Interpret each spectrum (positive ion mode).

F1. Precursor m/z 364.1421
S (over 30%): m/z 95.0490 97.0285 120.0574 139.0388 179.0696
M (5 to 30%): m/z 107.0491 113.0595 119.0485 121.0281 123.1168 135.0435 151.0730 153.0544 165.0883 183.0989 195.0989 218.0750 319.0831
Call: Small ions: 153.0544 C8H9O3+, 139.0388 C7H7O3+, 123.1168 C9H15+, 113.0595 C6H9O2+, 107.0491 C7H7O+, 97.0285 C5H5O2+, 95.0490 C6H7O+. Eluted at 2.3 min.

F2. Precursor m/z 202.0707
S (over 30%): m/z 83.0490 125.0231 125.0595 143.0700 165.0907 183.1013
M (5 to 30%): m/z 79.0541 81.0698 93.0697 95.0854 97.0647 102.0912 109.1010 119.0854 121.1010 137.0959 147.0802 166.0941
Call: Best ion formula, uncertain: C8H12NO5+. Eluted at 2.3 min.
Peaks:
143.0700: C7H11O3+ (CHNO2 lost)
125.0595: C7H9O2+ (CH3NO3 lost)
125.0231: C6H5O3+ (C2H7NO2 lost)
97.0647: C6H9O+
95.0854: C7H11+
93.0697: C7H9+
83.0490: C5H7O+
81.0698: C6H9+
79.0541: C6H7+

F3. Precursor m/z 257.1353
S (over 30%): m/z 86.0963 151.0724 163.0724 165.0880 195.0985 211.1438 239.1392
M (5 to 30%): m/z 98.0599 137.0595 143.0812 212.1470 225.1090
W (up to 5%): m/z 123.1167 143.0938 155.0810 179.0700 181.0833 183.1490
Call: Small ions: 98.0599 C5H8NO+, 86.0963 C5H12N+. Eluted at 2.3 min.

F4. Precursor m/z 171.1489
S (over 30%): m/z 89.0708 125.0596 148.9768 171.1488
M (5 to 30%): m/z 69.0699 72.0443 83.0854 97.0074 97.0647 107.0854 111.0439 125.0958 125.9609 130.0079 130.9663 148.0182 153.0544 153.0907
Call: Best ion formula, uncertain: C9H19N2O+. Eluted at 2.3 min.

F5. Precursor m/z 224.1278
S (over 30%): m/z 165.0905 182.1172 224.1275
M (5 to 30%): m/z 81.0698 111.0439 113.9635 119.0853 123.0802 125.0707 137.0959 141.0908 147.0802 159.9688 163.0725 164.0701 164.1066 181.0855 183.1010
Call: Composition C12H18NO3+; not identified further. A better scan would help confirm this. Eluted at 2.3 min.
Peaks:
224.1275: precursor
183.1010: C10H15O3+ (C2H3N lost)
182.1172: C10H16NO2+ (C2H2O lost)
181.0855: C10H13O3+ (C2H5N lost)
165.0905: C10H13O2+ (C2H5NO lost)
164.1066: C10H14NO+ (C2H4O2 lost)
164.0701: C9H10NO2+ (C3H8O lost)
147.0802: C10H11O+ (C2H7NO2 lost)
141.0908: C8H13O2+ (C4H5NO lost)
137.0959: C9H13O+ (C3H5NO2 lost)
123.0802: C8H11O+
119.0853: C9H11+
111.0439: C6H7O2+
81.0698: C6H9+

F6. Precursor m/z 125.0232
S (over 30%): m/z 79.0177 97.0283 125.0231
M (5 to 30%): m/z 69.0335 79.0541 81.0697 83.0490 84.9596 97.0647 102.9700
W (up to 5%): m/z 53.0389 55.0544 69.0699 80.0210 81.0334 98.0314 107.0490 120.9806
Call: C6H5O3+; most likely C6H4O3 as [M+H]+. No structure assigned. Eluted at 2.3 min.
Peaks:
125.0231: precursor
97.0283: C5H5O2+ (CO lost)
79.0177: C5H3O+ (CH2O2 lost)
69.0335: C4H5O+ (C2O2 lost)
Ranked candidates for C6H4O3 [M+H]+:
2,5-Furandicarboxaldehyde, O=Cc1ccc(C=O)o1, p=5%
6-oxopyran-3-carbaldehyde, O=Cc1ccc(=O)oc1, p=4%
2-(5-oxofuran-2-ylidene)acetaldehyde, O=CC=C1C=CC(=O)O1, p=4%
7,8-dioxabicyclo[4.2.0]octa-1,3,5-trien-2-ol, Oc1cccc2ooc12, p=3%
something else, p=84%

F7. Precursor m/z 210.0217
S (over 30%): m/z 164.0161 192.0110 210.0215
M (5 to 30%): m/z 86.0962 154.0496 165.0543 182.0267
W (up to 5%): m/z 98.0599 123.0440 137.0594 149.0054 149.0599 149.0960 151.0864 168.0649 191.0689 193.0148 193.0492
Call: C9H8NO3S+; most likely C9H7NO3S as [M+H]+. No structure assigned. Eluted at 2.4 min.
Peaks:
210.0215: precursor
192.0110: C9H6NO2S+ (H2O lost)
182.0267: C8H8NO2S+ (CO lost)
164.0161: C8H6NOS+ (CH2O2 lost)

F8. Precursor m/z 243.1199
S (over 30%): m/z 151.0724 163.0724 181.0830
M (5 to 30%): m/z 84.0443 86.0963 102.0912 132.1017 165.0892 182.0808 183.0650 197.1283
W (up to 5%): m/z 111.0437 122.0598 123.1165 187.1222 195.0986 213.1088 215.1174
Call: Small ions: 132.1017 C6H14NO2+, 102.0912 C5H12NO+, 86.0963 C5H12N+, 84.0443 C4H6NO+. Eluted at 2.4 min.

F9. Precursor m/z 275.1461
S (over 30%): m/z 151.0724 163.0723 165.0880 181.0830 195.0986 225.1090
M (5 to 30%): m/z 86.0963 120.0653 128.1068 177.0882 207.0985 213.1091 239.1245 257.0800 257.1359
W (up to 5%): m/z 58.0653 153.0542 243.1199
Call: Best ion formula, uncertain: C9H19N6O4+. Eluted at 2.4 min.
Peaks:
257.1359: C9H17N6O3+ (H2O lost)
243.1199: C8H15N6O3+ (CH4O lost)
239.1245: C9H15N6O2+ (2 H2O lost)
225.1090: C8H13N6O2+ (CH6O2 lost)
213.1091: C7H13N6O2+ (C2H6O2 lost)
207.0985: C8H11N6O+ (CH8O3 lost)
195.0986: C7H11N6O+ (C2H8O3 lost)
181.0830: C6H9N6O+ (C3H10O3 lost)
177.0882: C7H9N6+ (C2H10O4 lost)
165.0880: C6H9N6+
163.0723: C6H7N6+
120.0653: C4H10NO3+
86.0963: C5H12N+
Ranked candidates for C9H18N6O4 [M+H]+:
COCN(CO)c1nc(N)nc(N(CO)COC)n1 (in silico), p=9%
COCN(COC)c1nc(N)nc(N(CO)CO)n1, p=7%
COCNc1nc(NCOC)nc(N(CO)CO)n1, p=4%
something else, p=80%

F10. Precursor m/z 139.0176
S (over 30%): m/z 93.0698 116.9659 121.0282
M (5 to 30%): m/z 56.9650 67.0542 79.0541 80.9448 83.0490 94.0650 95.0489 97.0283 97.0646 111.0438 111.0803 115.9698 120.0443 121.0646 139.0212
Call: Unknown. Eluted at 2.4 min.

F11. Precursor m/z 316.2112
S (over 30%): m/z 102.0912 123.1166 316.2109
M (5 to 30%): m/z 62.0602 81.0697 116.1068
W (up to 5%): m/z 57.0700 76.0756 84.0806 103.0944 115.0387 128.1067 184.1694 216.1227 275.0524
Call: [M+H]+ of C16H29NO5; a weak lead is COC(=O)CCC(=O)OCCN1C(C)(C)CC(O)CC1(C)C or something close to it. Eluted at 2.4 min.
Peaks:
316.2109: precursor
216.1227: C10H18NO4+
128.1067: C7H14NO+
123.1166: C9H15+
116.1068: C6H14NO+
102.0912: C5H12NO+
81.0697: C6H9+
76.0756: C3H10NO+
62.0602: C2H8NO+
Ranked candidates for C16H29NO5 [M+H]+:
COC(=O)CCC(=O)OCCN1C(C)(C)CC(O)CC1(C)C, p=21%
C=C(CC(=O)OC)OOCCN1C(C)(C)CC(O)CC1(C)C, p=6%
COC(=O)CCC(=O)OCCN1C(C)(C)CCC(O)C1(C)C, p=5%
COC(=O)CCC(=O)OC1CC(C)(C)N(CCO)C(C)(C)C1 (in silico), p=3%
something else, p=65%

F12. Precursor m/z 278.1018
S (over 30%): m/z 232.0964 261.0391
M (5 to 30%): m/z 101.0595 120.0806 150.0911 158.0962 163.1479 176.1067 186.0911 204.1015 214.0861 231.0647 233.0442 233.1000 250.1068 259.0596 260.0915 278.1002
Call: Best ion formula, uncertain: C14H16NO5+. This ion alone may not settle the call. Eluted at 2.4 min.
Peaks:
278.1002: precursor
260.0915: C14H14NO4+ (H2O lost)
250.1068: C13H16NO4+ (CO lost)
233.0442: C12H9O5+ (C2H7N lost)
232.0964: C13H14NO3+ (CH2O2 lost)
231.0647: C13H11O4+ (CH5NO lost)
214.0861: C13H12NO2+ (CH2O2 + H2O lost)
204.1015: C12H14NO2+ (C2H2O3 lost)
186.0911: C12H12NO+ (C2H4O4 lost)
176.1067: C11H14NO+
158.0962: C11H12N+
150.0911: C9H12NO+
101.0595: C5H9O2+

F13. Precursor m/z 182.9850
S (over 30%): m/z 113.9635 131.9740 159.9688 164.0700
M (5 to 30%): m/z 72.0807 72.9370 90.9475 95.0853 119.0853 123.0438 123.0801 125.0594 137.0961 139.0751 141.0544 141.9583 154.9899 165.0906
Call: Reads as iron adduct ion (FeC5H7N2O2+). A better scan would help confirm this. Eluted at 2.4 min.

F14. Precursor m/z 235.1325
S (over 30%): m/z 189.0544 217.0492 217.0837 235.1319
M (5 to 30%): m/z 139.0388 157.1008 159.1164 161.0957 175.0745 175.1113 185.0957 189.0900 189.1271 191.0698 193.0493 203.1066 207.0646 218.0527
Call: Composition C14H19O3+; not identified further. A better scan would help confirm this. Eluted at 2.4 min.

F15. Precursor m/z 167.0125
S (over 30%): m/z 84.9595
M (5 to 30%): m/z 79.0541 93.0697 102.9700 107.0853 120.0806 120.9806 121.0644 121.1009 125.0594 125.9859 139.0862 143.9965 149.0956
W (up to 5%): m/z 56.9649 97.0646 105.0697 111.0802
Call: Reads as calcium adduct ion (CaC5H7N2O2+). Eluted at 2.5 min.

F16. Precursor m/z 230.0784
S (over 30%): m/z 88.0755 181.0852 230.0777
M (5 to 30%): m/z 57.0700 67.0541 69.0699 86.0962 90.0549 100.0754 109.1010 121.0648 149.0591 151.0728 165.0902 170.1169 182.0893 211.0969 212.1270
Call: C11H13NNaO3+; most likely C11H13NO3 as [M+Na]+. No structure assigned. A better scan would help confirm this. Eluted at 2.5 min.
Peaks:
230.0777: precursor
181.0852: C10H13O3+ (CNNa lost)
165.0902: C10H13O2+ (CNNaO lost)
149.0591: C9H9O2+ (C2H4NNaO lost)
121.0648: C8H9O+
109.1010: C8H13+
100.0754: C5H10NO+
90.0549: C3H8NO2+
88.0755: C4H10NO+
69.0699: C5H9+
67.0541: C5H7+
57.0700: C4H9+

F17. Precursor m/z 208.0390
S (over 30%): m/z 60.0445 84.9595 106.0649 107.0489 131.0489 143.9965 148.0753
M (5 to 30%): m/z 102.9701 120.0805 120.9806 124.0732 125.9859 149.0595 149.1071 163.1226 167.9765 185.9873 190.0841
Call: Reads as calcium adduct ion (CaC7H10N3O2+). A better scan would help confirm this. Eluted at 2.5 min.

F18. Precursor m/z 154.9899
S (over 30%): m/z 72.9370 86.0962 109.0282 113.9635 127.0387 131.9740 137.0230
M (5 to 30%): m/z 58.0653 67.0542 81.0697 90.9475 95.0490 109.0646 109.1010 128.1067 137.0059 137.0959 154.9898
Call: Reads as iron adduct ion (FeC4H7N2O+). Eluted at 2.5 min.

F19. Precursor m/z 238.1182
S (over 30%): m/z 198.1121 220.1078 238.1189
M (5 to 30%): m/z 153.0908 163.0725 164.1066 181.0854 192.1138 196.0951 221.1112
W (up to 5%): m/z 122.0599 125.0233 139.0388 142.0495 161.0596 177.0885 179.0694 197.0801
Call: Best ion formula, uncertain: C11H16N3O3+. A better scan would help confirm this. Eluted at 2.5 min.
Peaks:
238.1189: precursor
220.1078: C11H14N3O2+ (H2O lost)
198.1121: C10H16NO3+ (CN2 lost)
192.1138: C10H14N3O+ (CH2O2 lost)
181.0854: C10H13O3+ (CH3N3 lost)
164.1066: C10H14NO+ (CH2N2O2 lost)
153.0908: C9H13O2+ (C2H3N3O lost)

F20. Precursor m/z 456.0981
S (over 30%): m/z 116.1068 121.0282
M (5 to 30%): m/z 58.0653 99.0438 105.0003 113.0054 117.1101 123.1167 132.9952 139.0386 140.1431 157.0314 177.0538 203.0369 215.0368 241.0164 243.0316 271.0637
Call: Ranked ion formulas (unconfirmed): C19H23ClN3O6S+ 0.28. Small ions: 140.1431 C9H18N+, 139.0386 C7H7O3+, 123.1167 C9H15+, 116.1068 C6H14NO+, 99.0438 C5H7O2+, 58.0653 C3H8N+. Eluted at 2.5 min.

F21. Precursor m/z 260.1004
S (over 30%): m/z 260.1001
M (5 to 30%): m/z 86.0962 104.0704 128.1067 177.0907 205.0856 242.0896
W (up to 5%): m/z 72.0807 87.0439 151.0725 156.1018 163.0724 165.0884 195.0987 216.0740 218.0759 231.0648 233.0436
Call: Mass differences fit H2O to 242.0896. Small ions: 156.1018 C8H14NO2+, 128.1067 C7H14NO+, 104.0704 C4H10NO2+, 87.0439 C4H7O2+, 86.0962 C5H12N+, 72.0807 C4H10N+. Eluted at 2.5 min.

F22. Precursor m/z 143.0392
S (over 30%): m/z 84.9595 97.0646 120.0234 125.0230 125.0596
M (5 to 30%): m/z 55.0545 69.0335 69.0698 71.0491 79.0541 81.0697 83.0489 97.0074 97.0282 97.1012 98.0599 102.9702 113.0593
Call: Small ions: 98.0599 C5H8NO+, 97.0646 C6H9O+, 83.0489 C5H7O+, 81.0697 C6H9+, 79.0541 C6H7+, 71.0491 C4H7O+, 69.0698 C5H9+, 69.0335 C4H5O+, 55.0545 C4H7+. Eluted at 2.5 min.

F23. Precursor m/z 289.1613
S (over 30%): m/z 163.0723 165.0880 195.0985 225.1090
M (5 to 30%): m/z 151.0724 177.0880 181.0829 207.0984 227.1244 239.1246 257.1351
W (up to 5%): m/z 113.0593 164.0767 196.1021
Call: Best ion formula, uncertain: C10H21N6O4+. Eluted at 2.5 min.
Peaks:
257.1351: C9H17N6O3+ (CH4O lost)
239.1246: C9H15N6O2+ (CH6O2 lost)
227.1244: C8H15N6O2+ (C2H6O2 lost)
225.1090: C8H13N6O2+ (C2H8O2 lost)
207.0984: C8H11N6O+ (C2H10O3 lost)
195.0985: C7H11N6O+ (C3H10O3 lost)
177.0880: C7H9N6+

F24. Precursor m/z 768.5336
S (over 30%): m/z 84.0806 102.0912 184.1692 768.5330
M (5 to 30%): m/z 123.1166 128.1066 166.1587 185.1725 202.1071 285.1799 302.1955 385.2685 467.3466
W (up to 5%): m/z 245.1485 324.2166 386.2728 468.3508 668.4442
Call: Small ions: 166.1587 C11H20N+, 128.1066 C7H14NO+, 123.1166 C9H15+, 102.0912 C5H12NO+, 84.0806 C5H10N+. Eluted at 2.5 min.

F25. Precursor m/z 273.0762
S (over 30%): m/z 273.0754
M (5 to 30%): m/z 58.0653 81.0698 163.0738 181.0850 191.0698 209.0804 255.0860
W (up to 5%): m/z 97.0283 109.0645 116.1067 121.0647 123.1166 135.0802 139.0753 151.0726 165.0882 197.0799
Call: Best ion formula, uncertain: C15H13O5+. A better scan would help confirm this. Eluted at 2.5 min.

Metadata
Sample origin: Alternaria
MS platform: Q Exactive
Study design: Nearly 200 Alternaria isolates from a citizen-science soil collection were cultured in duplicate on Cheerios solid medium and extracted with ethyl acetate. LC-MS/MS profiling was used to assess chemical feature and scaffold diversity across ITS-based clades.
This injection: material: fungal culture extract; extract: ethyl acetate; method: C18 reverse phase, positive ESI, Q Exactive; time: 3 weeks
Title: Chemical and Genetic Fungal Diversity
Tags: LCMS, ALTERNARIA
